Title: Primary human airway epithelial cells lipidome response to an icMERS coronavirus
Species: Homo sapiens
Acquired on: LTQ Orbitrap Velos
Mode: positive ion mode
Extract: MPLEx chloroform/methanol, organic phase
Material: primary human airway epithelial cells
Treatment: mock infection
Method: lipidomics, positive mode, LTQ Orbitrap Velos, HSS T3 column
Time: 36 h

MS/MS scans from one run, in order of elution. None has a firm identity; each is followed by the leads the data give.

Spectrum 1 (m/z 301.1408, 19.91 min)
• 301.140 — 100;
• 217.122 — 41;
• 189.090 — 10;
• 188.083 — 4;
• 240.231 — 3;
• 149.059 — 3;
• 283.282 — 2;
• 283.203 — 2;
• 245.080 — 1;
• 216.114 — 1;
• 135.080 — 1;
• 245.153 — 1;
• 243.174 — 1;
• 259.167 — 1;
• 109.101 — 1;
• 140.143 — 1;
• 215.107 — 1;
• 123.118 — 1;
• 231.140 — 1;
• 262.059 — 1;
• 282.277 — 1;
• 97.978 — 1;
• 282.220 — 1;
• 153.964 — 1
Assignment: Best ion formula, uncertain: C16H22NaO4+. This spectrum alone may not be enough to confirm it. (p = 0.60).
Candidates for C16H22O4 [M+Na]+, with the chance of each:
  Dibutyl phthalate, CCCCOC(=O)c1ccccc1C(=O)OCCCC (12%)
  not listed (88%)
Fragment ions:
  301.140 = C16H22NaO4+ precursor
  217.122 = C14H17O2+ (C2H5NaO2 lost)
  189.090 = C12H13O2+
  149.059 = C9H9O2+

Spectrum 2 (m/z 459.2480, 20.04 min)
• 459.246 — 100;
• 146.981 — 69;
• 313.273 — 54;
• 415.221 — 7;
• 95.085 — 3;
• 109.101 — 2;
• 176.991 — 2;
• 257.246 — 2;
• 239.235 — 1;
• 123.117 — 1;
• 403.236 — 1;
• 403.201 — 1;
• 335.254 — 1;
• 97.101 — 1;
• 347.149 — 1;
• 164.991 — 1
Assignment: Tentatively C=COP(=O)(O)OCC(O)COC(=O)CCCCCCCCCCCCCCC or a related isomer (C21H41O7P, [M+Na]+). (p = 0.51).
Candidates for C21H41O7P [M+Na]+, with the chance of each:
  C=COP(=O)(O)OCC(O)COC(=O)CCCCCCCCCCCCCCC (25%)
  CCCCCCCCCCCCCCCC(=O)OCC(O)COP1(=O)OCCO1 (in silico) (10%)
  not listed (65%)
Fragment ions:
  459.246 = C21H41NaO7P+ precursor
  415.221 = C19H37NaO6P+ (C2H4O lost)
  313.273 = C19H37O3+
  146.981 = C2H5NaO4P+
  95.085 = C7H11+

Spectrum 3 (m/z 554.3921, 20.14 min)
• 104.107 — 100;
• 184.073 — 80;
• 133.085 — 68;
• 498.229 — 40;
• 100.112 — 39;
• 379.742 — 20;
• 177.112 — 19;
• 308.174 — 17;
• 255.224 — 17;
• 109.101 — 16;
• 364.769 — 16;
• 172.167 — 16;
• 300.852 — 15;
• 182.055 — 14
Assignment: By mass alone: 109.101 C8H13+, 104.107 C5H14NO+, 100.112 C6H14N+.

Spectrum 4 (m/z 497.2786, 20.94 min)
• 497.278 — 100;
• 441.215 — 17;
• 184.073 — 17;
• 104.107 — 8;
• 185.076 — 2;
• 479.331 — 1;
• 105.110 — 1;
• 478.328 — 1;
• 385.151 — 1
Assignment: Precursor loses C4H8 to 441.215. By mass alone: 104.107 C5H14NO+.

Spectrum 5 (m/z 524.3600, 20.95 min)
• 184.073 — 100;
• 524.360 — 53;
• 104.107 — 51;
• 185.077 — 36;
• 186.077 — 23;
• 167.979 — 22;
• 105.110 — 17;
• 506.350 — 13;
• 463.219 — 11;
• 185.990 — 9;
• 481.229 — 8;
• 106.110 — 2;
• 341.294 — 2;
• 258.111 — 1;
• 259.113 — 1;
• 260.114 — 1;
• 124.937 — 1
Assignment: Ion formula C26H53NO7P+; adduct and structure open. Likely class: Glycerophospholipids. The selected precursor is its M+2 isotope peak. (p = 0.94)

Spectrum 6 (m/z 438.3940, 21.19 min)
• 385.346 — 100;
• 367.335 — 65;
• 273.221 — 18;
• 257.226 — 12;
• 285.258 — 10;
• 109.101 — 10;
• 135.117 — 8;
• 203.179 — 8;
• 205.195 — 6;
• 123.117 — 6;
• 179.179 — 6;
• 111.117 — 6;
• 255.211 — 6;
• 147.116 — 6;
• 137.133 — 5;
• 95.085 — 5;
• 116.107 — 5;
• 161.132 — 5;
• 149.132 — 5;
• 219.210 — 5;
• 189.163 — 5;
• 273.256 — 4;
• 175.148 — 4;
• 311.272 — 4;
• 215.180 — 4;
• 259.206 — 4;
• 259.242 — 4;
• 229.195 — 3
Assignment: Ion C27H52NO3+, likely [M+NH4]+ of C27H48O3; structure open. (p = 0.80).
Candidates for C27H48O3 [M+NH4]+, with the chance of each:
  Cholestane-3,5,6-triol, CC(C)CCCC(C)C1CCC2C3CC(O)C4(O)CC(O)CCC4(C)C3CCC12C (7%)
  5beta-Cholestane-3beta,7alpha,25-triol, CC(CCCC(C)(C)O)C1CCC2C3C(O)CC4CC(O)CCC4(C)C3CCC12C (4%)
  5beta-cholestane-3alpha,7alpha,12alpha-triol, CC(C)CCCC(C)C1CCC2C3C(O)CC4CC(O)CCC4(C)C3CC(O)C12C (4%)
  not listed (85%)
Fragment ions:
  385.346 = C27H45O+ (2 H2O + NH3 lost)
  367.335 = C27H43+ (H9NO3 lost)
  219.210 = C16H27+
  215.180 = C16H23+
  205.195 = C15H25+
  203.179 = C15H23+
  189.163 = C14H21+
  179.179 = C13H23+
  175.148 = C13H19+
  161.132 = C12H17+
  149.132 = C11H17+
  147.116 = C11H15+
  137.133 = C10H17+
  135.117 = C10H15+
  123.117 = C9H15+
  111.117 = C8H15+
  109.101 = C8H13+
  95.085 = C7H11+

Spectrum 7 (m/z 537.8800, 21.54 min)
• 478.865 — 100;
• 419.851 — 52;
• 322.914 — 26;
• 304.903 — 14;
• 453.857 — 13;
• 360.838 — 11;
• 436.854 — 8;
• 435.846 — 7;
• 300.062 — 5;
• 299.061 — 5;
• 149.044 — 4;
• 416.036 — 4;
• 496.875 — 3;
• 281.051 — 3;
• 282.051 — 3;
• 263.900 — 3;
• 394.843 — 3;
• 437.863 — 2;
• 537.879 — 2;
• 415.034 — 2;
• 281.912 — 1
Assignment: Reads as inorganic or metal-containing ion. (p = 0.80)

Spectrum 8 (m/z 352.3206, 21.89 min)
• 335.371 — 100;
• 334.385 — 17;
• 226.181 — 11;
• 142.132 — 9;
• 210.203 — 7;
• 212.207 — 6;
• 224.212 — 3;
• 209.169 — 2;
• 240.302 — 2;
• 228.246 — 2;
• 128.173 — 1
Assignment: Best ion formula, uncertain: C22H42NO2+. Some main peaks are unassigned, so the spectrum may be mixed.

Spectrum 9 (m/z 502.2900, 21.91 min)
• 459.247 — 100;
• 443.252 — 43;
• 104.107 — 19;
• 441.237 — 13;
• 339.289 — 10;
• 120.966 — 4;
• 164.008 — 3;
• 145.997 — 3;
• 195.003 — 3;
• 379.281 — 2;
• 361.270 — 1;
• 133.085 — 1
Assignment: Likely the lipid LPE 18:1 (C23H46NO7P, [M+Na]+). (p = 0.85).
Fragment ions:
  459.247 = C21H41NaO7P+ (C2H5N lost)
  443.252 = C21H41NaO6P+ (C2H5NO lost)
  441.237 = C21H39NaO6P+ (C2H7NO lost)
  339.289 = C21H39O3+
  104.107 = C5H14NO+

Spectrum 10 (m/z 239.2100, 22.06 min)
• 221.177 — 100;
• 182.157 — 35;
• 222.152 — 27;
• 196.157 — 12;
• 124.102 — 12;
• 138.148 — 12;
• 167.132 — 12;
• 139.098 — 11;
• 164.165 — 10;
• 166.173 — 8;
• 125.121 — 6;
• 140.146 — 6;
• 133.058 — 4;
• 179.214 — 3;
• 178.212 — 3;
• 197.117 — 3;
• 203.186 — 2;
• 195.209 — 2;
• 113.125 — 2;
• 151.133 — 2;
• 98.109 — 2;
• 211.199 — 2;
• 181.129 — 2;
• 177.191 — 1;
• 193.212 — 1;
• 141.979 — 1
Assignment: Ion formula C14H27N2O+; adduct and structure open. A better scan would help confirm this.

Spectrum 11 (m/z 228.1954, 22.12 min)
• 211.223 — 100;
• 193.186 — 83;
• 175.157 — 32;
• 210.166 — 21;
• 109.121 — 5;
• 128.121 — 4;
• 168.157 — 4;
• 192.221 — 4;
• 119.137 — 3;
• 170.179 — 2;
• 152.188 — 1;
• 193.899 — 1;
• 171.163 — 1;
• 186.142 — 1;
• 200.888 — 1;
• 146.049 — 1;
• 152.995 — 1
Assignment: Ion formula C13H26NO2+; adduct and structure open. Some main peaks are unassigned, so the spectrum may be mixed.

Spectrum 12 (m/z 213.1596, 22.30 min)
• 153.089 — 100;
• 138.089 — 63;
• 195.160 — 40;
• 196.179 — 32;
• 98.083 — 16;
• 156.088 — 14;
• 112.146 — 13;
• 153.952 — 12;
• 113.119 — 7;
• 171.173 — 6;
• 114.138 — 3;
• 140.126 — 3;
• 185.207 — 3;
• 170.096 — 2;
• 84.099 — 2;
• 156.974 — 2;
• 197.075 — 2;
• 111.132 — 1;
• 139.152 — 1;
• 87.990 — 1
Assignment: Ion formula C11H21N2O2+; adduct and structure open. A better scan would help confirm this. Some main peaks are unassigned, so the spectrum may be mixed.

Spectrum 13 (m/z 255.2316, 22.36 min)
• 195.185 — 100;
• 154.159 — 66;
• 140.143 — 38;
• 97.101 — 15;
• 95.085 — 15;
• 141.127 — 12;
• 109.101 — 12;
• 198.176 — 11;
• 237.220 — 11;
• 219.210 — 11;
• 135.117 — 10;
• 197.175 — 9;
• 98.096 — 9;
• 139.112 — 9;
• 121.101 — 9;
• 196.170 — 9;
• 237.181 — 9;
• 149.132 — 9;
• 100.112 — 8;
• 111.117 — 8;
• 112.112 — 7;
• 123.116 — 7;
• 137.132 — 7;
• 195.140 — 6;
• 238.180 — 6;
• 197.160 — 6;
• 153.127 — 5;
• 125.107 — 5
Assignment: Precursor loses H2O to 237.220, 2 H2O to 219.210. By mass alone: 153.127 C10H17O+, 141.127 C9H17O+, 139.112 C9H15O+, 137.132 C10H17+, 123.116 C9H15+, 111.117 C8H15+, 109.101 C8H13+, 97.101 C7H13+, 95.085 C7H11+.

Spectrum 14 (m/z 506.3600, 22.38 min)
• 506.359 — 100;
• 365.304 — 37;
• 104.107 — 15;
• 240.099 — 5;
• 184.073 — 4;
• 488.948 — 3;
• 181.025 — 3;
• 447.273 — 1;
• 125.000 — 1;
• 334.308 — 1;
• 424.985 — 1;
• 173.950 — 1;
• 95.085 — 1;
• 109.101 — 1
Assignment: Ion C26H53NO6P+, likely [M+H]+ of C26H52NO6P; structure open. Likely class: Glycerophospholipids. (p = 0.94).
Fragment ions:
  506.359 = C26H53NO6P+ precursor
  365.304 = C23H41O3+
  240.099 = C8H19NO5P+
  184.073 = C5H15NO4P+
  181.025 = C5H10O5P+
  104.107 = C5H14NO+

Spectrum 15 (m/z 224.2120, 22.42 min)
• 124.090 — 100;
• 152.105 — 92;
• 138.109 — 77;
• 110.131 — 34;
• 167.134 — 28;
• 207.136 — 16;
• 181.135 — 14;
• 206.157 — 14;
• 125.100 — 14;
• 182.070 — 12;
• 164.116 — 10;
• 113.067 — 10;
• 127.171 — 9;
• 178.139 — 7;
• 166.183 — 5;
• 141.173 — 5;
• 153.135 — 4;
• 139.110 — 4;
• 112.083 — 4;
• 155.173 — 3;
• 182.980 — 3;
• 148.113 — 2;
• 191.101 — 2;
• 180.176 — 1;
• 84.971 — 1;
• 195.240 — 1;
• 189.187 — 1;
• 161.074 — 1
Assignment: Best ion formula, uncertain: C13H26N3+. A better scan would help confirm this. Some main peaks are unassigned, so the spectrum may be mixed.
